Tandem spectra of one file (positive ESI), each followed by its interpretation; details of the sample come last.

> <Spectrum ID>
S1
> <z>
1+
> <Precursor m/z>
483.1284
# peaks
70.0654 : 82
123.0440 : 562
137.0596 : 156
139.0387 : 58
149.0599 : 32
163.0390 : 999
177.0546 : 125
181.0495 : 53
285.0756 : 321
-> Likely formula C25H22O10 ([M+H]+, ion C25H23O10+). This scan alone may not settle the call. Confidence 0.90. Eluted at 3.3 min.
Peak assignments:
m/z 123.0440 C7H7O2+
m/z 137.0596 C8H9O2+
m/z 139.0387 C7H7O3+
m/z 163.0390 C9H7O3+
m/z 177.0546 C10H9O3+
m/z 181.0495 C9H9O4+
m/z 285.0756 C16H13O5+

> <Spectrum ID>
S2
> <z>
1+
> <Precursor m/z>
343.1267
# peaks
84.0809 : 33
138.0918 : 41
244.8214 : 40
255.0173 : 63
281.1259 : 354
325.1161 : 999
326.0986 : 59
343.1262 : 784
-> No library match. Formula candidates: C16H20N2NaO5+ (score 0.08, explains 63%). Mass differences fit H2O to 325.1161. Eluted at 3.4 min.

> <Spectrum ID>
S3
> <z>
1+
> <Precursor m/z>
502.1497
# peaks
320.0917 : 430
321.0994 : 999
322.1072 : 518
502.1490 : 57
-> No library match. Formula candidates: C28H24NO8+ (score 0.74, explains 96%). If C28H24NO8+: assigned ions: 322.1072 C19H16NO4+, 320.0917 C19H14NO4+. Eluted at 3.4 min.

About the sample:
Source given for the study: environmental samples
Acquired on: Q Exactive
Study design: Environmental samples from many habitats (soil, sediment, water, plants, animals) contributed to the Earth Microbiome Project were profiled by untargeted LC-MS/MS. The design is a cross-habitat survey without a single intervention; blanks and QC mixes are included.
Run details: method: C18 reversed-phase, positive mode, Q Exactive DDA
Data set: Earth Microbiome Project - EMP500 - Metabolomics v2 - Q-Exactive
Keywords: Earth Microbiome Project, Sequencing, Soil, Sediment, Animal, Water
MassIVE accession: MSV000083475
